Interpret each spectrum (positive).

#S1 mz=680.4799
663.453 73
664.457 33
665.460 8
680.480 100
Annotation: Tentatively Tris(2,4-di-tert-butylphenyl)phosphate, CC(C)(C)c1ccc(OP(=O)(Oc2ccc(C(C)(C)C)cc2C(C)(C)C)Oc2ccc(C(C)(C)C)cc2C(C)(C)C)c(C(C)(C)C)c1 (C42H63O4P, [M+NH4]+). A better scan would help confirm this. Estimated probability 0.58.
Possible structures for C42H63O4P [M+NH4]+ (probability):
  0.58 Tris(2,4-di-tert-butylphenyl)phosphate, CC(C)(C)c1ccc(OP(=O)(Oc2ccc(C(C)(C)C)cc2C(C)(C)C)Oc2ccc(C(C)(C)C)cc2C(C)(C)C)c(C(C)(C)C)c1
  0.42 not listed

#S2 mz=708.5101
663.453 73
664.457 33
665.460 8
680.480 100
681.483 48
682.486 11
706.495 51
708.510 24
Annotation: Ion formula probably C49H67NNaO+. A better scan would help confirm this. Estimated probability 0.70.

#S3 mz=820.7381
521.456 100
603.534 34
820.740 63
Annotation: Ion C51H98NO6+, likely [M+NH4]+ of C51H94O6; structure open. Class: Glycerolipids. A better scan would help confirm this. Estimated probability 0.92.

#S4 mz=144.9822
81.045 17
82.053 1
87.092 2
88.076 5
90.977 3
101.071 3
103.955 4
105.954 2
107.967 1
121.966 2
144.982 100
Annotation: Reads as inorganic or metal-containing ion. A better scan would help confirm this. Estimated probability 0.78.

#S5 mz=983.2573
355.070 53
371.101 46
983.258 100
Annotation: Reads as siloxane background ion. Estimated probability 0.95.

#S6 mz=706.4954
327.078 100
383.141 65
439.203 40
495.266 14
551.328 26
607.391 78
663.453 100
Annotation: Formula candidates: C44H69NO4P+ (100% of fragment height).

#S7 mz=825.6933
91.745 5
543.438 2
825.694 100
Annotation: The ion is C51H94NaO6+. Another ion of the same compound would help confirm this.

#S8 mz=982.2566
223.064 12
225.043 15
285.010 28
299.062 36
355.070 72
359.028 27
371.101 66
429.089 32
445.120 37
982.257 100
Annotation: Reads as siloxane background ion. Estimated probability 0.95.
